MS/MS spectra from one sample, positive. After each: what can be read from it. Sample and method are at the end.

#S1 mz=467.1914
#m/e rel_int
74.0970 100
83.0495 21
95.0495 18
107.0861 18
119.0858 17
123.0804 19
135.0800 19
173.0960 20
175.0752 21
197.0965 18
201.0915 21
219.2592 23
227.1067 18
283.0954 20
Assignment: Best ion formula, uncertain: C23H31O10+. Eluted at 5.5 min.
Fragment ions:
  227.1067 C15H15O2+
  201.0915 C13H13O2+
  197.0965 C14H13O+
  175.0752 C11H11O2+
  173.0960 C12H13O+
  135.0800 C9H11O+
  123.0804 C8H11O+
  119.0858 C9H11+
  107.0861 C8H11+
  95.0495 C6H7O+
  83.0495 C5H7O+

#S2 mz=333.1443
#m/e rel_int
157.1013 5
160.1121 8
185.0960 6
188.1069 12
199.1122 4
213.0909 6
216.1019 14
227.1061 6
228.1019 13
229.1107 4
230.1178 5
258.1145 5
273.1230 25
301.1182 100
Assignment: C17H21N2O5+; most likely C17H20N2O5 as [M+H]+. No structure assigned. Eluted at 5.7 min.
Fragment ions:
  301.1182 C16H17N2O4+ (loss of CH4O)
  273.1230 C15H17N2O3+ (loss of C2H4O2)
  230.1178 C14H16NO2+
  228.1019 C14H14NO2+
  216.1019 C13H14NO2+
  213.0909 C14H13O2+
  199.1122 C14H15O+
  188.1069 C12H14NO+
  185.0960 C13H13O+
  160.1121 C11H14N+
  157.1013 C12H13+

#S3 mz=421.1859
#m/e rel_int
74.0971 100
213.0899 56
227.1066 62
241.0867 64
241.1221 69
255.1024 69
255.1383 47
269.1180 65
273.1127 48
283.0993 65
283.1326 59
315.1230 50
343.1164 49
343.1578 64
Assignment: Best ion formula, uncertain: C22H29O8+. Eluted at 5.7 min.
Fragment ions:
  315.1230 C18H19O5+
  283.1326 C18H19O3+
  273.1127 C16H17O4+
  269.1180 C17H17O3+
  255.1383 C17H19O2+
  255.1024 C16H15O3+
  241.1221 C16H17O2+
  241.0867 C15H13O3+
  227.1066 C15H15O2+

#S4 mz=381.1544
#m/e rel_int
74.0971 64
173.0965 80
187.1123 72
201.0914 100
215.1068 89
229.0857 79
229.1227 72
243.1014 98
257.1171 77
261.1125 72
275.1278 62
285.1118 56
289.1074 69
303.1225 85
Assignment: C19H25O8+; most likely C19H24O8 as [M+H]+. No structure assigned. Eluted at 5.8 min.
Fragment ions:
  303.1225 C17H19O5+ (loss of C2H6O3)
  289.1074 C16H17O5+ (loss of C3H8O3)
  285.1118 C17H17O4+ (loss of C2H8O4)
  275.1278 C16H19O4+
  261.1125 C15H17O4+
  257.1171 C16H17O3+
  243.1014 C15H15O3+
  229.1227 C15H17O2+
  229.0857 C14H13O3+
  215.1068 C14H15O2+
  201.0914 C13H13O2+
  187.1123 C13H15O+
  173.0965 C12H13O+

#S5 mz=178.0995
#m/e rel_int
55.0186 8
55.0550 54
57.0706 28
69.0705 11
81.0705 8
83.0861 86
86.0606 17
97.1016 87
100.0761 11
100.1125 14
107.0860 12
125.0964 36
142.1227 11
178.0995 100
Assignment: C8H17ClNO+; most likely C8H16ClNO as [M+H]+. No structure assigned. Eluted at 5.8 min.
Candidates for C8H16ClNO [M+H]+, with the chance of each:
  8-chlorooctanamide, NC(=O)CCCCCCCCl (0.34)
  3-chlorooctanamide, CCCCCC(Cl)CC(N)=O (0.06)
  none of these (0.60)
Fragment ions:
  178.0995 precursor
  142.1227 C8H16NO+ (loss of HCl)
  100.1125 C6H14N+ (loss of C2H3ClO)
  100.0761 C5H10NO+ (loss of C3H7Cl)
  97.1016 C7H13+ (loss of CH4ClNO)
  86.0606 C4H8NO+ (loss of C4H9Cl)
  83.0861 C6H11+ (loss of C2H6ClNO)
  81.0705 C6H9+ (loss of C2H8ClNO)
  69.0705 C5H9+
  57.0706 C4H9+
  55.0550 C4H7+
  55.0186 C3H3O+

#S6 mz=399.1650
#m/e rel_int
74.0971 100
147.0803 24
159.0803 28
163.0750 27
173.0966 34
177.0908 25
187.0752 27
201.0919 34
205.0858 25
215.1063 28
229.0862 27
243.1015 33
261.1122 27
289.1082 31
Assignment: C19H27O9+; most likely C19H26O9 as [M+H]+. No structure assigned. Eluted at 5.9 min.
Fragment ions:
  289.1082 C16H17O5+
  261.1122 C15H17O4+
  215.1063 C14H15O2+
  205.0858 C12H13O3+
  201.0919 C13H13O2+
  187.0752 C12H11O2+
  177.0908 C11H13O2+
  173.0966 C12H13O+
  163.0750 C10H11O2+
  159.0803 C11H11O+
  147.0803 C10H11O+

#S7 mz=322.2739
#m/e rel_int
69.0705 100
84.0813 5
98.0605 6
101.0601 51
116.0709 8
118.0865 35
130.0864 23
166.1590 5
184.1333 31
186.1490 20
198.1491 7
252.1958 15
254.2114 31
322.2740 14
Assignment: C20H36NO2+; most likely C20H35NO2 as [M+H]+. No structure assigned. Eluted at 6.1 min.
Fragment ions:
  322.2740 precursor
  254.2114 C15H28NO2+ (loss of C5H8)
  252.1958 C15H26NO2+ (loss of C5H10)
  198.1491 C11H20NO2+
  186.1490 C10H20NO2+
  184.1333 C10H18NO2+
  166.1590 C11H20N+
  130.0864 C6H12NO2+
  118.0865 C5H12NO2+
  116.0709 C5H10NO2+
  101.0601 C5H9O2+
  98.0605 C5H8NO+
  84.0813 C5H10N+
  69.0705 C5H9+

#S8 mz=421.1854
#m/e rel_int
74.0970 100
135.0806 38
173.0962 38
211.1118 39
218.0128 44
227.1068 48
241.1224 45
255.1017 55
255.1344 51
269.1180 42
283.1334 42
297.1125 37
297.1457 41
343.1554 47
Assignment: C22H29O8+; most likely C22H28O8 as [M+H]+. No structure assigned. A better scan would help confirm this. Eluted at 6.1 min.
Fragment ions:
  343.1554 C20H23O5+ (loss of C2H6O3)
  283.1334 C18H19O3+
  269.1180 C17H17O3+
  255.1017 C16H15O3+
  241.1224 C16H17O2+
  227.1068 C15H15O2+
  211.1118 C15H15O+
  173.0962 C12H13O+
  135.0806 C9H11O+

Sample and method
Source given for the study: environmental samples
Acquired on: Q Exactive HF
Preparation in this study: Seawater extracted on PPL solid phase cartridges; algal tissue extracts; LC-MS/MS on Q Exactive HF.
Material: seawater dissolved organic matter
Extract: PPL solid phase extraction
Setting: kelp forest site 1
Water position: Mid_water
Study: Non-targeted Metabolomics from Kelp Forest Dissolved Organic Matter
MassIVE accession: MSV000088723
